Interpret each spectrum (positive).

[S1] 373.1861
[80.948, 25]|[83.049, 81] = C5H7O+|[101.060, 117] = C5H9O2+|[111.044, 238] = C6H7O2+|[117.054, 70] = C5H9O3+|[127.076, 31]|[129.054, 130] = C6H9O3+|[147.066, 48] = C6H11O4+|[155.070, 489] = C8H11O3+|[173.081, 1000] = C8H13O4+|[183.102, 32]|[227.128, 88] = C12H19O4+|[245.139, 78] = C12H21O5+|[373.186, 286] = precursor
What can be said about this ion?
C18H29O8+; most likely C18H28O8 as [M+H]+. No structure assigned. Observed at 4.1 min.
Ranked candidates for C18H28O8 [M+H]+: O=C1CCCCC(=O)OCCOC(=O)CCCCC(=O)OCCCCO1 (in silico), p=0.12; O=C1CCCCC(=O)OCCCCOC(=O)CCC(=O)OCCCCO1 (in silico), p=0.03; something else, p=0.85

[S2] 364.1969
[83.049, 47] = C5H7O+|[101.060, 226] = C5H9O2+|[111.044, 441] = C6H7O2+|[129.055, 520] = C6H9O3+|[147.065, 397] = C6H11O4+|[183.102, 120] = C10H15O3+|[201.112, 1000] = C10H17O4+|[329.160, 79] = C16H25O7+ (H2O + NH3 lost)|[347.161, 30]
Identity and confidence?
[M+NH4]+ of C16H26O8; a weak lead is 6-[4-(5-carboxypentanoyloxy)butoxy]-6-oxohexanoic acid, O=C(O)CCCCC(=O)OCCCCOC(=O)CCCCC(=O)O or something close to it. Likely class: Carboxylic acids and derivatives. Observed at 4.3 min.
Ranked candidates for C16H26O8 [M+NH4]+: 6-[4-(5-carboxypentanoyloxy)butoxy]-6-oxohexanoic acid, O=C(O)CCCCC(=O)OCCCCOC(=O)CCCCC(=O)O, p=0.41; 6-[3-(5-carboxypentanoyloxy)butoxy]-6-oxohexanoic acid, CC(CCOC(=O)CCCCC(=O)O)OC(=O)CCCCC(=O)O, p=0.15; something else, p=0.44

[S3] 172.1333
[81.070, 54] = C6H9+ (C3H9NO2 lost)|[83.086, 48] = C6H11+ (C3H7NO2 lost)|[91.054, 29]|[95.086, 78] = C7H11+ (C2H7NO2 lost)|[107.951, 49]|[109.101, 1000] = C8H13+ (CH5NO2 lost)|[111.081, 45] = C7H11O+ (C2H7NO lost)|[119.086, 81] = C9H11+ (2 H2O + NH3 lost)|[125.961, 36]|[130.967, 149]|[137.096, 66] = C9H13O+ (H2O + NH3 lost)|[148.977, 184]|[155.107, 179] = C9H15O2+ (NH3 lost)|[172.133, 40] = precursor
Which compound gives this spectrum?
C9H18NO2+; most likely C9H14O2 as [M+NH4]+. No structure assigned. Observed at 4.4 min.

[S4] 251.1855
[111.044, 74] = C6H7O2+|[112.047, 84]|[115.075, 83] = C6H11O2+|[117.091, 1000] = C6H13O2+|[143.070, 138]|[144.074, 185]|[145.101, 51]|[161.081, 126]|[162.084, 227]|[175.133, 145] = C9H19O3+ (C3H8O2 lost)|[187.112, 56]|[193.144, 74] = C9H21O4+ (C3H6O lost)|[205.123, 80]|[251.186, 143] = precursor
What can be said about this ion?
Tentative composition C12H27O5+. Observed at 4.5 min.

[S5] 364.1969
[83.049, 40]|[89.060, 55] = C4H9O2+|[101.060, 232] = C5H9O2+|[103.039, 40]|[111.044, 369] = C6H7O2+|[129.055, 500] = C6H9O3+|[133.086, 37]|[147.065, 382] = C6H11O4+|[183.102, 130] = C10H15O3+|[201.112, 1000] = C10H17O4+|[329.160, 79] = C16H25O7+ (H2O + NH3 lost)|[347.159, 29]
What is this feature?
[M+NH4]+ of C16H26O8; a weak lead is 6-[4-(5-carboxypentanoyloxy)butoxy]-6-oxohexanoic acid, O=C(O)CCCCC(=O)OCCCCOC(=O)CCCCC(=O)O or something close to it. Observed at 5.0 min.
Ranked candidates for C16H26O8 [M+NH4]+: 6-[4-(5-carboxypentanoyloxy)butoxy]-6-oxohexanoic acid, O=C(O)CCCCC(=O)OCCCCOC(=O)CCCCC(=O)O, p=0.41; 6-[3-(5-carboxypentanoyloxy)butoxy]-6-oxohexanoic acid, CC(CCOC(=O)CCCCC(=O)O)OC(=O)CCCCC(=O)O, p=0.15; something else, p=0.44

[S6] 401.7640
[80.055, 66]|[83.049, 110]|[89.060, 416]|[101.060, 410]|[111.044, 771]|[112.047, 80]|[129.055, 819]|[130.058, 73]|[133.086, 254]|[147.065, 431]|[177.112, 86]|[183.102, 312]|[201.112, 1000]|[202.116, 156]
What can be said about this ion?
Small ions: 147.065 C6H11O4+, 133.086 C6H13O3+, 129.055 C6H9O3+, 111.044 C6H7O2+, 101.060 C5H9O2+, 89.060 C4H9O2+, 83.049 C5H7O+. Observed at 5.1 min.

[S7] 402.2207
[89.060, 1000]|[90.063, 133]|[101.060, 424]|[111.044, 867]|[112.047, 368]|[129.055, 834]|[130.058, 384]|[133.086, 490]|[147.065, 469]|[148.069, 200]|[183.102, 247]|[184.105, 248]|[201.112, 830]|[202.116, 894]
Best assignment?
Likely (AA-BD)2 cylic, O=C1CCCCC(=O)OCCCCOC(=O)CCCCC(=O)OCCCCO1 (C20H32O8, [M+H]+). What was isolated is the M+1 isotope of that ion. Observed at 5.1 min.

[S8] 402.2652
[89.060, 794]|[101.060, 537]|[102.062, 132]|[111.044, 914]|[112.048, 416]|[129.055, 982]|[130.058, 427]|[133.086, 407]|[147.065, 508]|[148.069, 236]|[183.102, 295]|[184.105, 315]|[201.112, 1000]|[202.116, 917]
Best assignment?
Small ions: 147.065 C6H11O4+, 133.086 C6H13O3+, 129.055 C6H9O3+, 111.044 C6H7O2+, 101.060 C5H9O2+, 89.060 C4H9O2+. Observed at 5.2 min.

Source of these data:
Source given for the study: environmental samples
Acquired on: Q Exactive
Study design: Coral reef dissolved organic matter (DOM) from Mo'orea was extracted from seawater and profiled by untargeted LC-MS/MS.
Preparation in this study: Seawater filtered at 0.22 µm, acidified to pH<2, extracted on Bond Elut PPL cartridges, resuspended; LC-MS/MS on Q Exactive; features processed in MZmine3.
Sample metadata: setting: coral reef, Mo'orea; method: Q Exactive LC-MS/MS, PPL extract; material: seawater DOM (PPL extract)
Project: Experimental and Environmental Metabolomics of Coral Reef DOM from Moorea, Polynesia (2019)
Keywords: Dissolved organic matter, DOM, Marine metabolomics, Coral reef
